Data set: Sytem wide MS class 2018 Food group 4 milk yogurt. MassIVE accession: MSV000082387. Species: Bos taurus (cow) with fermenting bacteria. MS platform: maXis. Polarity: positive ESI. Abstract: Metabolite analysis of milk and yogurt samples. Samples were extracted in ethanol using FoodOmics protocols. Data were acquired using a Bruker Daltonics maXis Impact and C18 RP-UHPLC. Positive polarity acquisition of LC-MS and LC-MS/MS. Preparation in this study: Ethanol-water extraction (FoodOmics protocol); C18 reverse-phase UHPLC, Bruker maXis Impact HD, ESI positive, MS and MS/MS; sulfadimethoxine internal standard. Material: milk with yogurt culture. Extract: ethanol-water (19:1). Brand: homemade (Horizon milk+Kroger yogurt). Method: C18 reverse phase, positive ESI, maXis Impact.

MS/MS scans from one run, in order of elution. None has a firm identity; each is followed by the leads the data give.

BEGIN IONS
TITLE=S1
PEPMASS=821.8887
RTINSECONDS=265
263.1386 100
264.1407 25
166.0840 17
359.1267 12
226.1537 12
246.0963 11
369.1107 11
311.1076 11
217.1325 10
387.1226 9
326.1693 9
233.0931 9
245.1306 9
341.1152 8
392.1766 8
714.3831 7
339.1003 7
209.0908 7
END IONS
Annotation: Not annotated.

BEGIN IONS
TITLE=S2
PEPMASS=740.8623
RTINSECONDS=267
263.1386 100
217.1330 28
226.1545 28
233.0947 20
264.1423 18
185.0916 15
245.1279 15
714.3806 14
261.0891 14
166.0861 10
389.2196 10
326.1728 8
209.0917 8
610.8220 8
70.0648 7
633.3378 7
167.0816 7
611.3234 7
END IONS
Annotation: Fragments with one fitting formula: 166.0861 C9H12NO2+, 70.0648 C4H8N+.

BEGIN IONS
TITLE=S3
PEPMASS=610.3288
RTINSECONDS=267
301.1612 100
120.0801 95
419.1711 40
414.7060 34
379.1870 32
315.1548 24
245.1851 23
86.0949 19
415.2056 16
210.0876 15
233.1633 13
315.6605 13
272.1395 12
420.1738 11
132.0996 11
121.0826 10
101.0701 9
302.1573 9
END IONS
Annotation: Fragments with one fitting formula: 120.0801 C8H10N+, 101.0701 C4H9N2O+.

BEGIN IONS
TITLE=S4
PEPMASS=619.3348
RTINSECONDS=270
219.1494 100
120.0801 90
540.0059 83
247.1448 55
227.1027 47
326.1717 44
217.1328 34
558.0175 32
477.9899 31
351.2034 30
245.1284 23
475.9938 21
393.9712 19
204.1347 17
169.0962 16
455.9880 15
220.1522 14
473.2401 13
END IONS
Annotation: Fragments with one fitting formula: 169.0962 C8H13N2O2+, 120.0801 C8H10N+.

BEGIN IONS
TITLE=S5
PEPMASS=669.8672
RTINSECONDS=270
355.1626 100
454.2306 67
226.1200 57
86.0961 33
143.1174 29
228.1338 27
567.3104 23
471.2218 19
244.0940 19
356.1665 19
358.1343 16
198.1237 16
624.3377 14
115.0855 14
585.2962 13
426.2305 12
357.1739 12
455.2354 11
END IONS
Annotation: Fragments with one fitting formula: 143.1174 C7H15N2O+, 115.0855 C5H11N2O+, 86.0961 C5H12N+.

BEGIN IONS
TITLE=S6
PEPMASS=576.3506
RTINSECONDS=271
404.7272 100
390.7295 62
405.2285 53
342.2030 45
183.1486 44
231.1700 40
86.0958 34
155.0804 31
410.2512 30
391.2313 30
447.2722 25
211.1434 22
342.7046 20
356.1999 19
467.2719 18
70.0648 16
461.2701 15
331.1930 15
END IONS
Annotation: Tentative composition C28H46N7O6+. This spectrum alone may not be enough to confirm it.
Assigned peaks: 70.0648 = C4H8N+; 86.0958 = C5H12N+; 155.0804 = C7H11N2O2+; 183.1486 = C10H19N2O+; 211.1434 = C11H19N2O2+; 231.1700 = C11H23N2O3+; 331.1930 = C12H25N7O4+•; 391.2313 = C20H31N4O4+ (C8H15N3O2 lost); 461.2701 = C22H35N7O4+•; 467.2719 = C25H35N6O3+ (C3H11NO3 lost)

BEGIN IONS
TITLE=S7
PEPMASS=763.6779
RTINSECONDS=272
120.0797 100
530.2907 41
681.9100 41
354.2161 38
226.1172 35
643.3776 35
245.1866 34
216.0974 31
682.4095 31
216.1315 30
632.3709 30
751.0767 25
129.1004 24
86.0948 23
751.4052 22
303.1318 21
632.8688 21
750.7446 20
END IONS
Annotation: Fragments with one fitting formula: 120.0797 C8H10N+.

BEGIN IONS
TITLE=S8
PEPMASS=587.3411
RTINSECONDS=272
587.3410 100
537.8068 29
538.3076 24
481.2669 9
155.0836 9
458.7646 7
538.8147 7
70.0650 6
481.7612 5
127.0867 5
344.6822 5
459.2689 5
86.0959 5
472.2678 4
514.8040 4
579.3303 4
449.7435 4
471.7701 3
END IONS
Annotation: Fragments with one fitting formula: 86.0959 C5H12N+, 70.0650 C4H8N+.
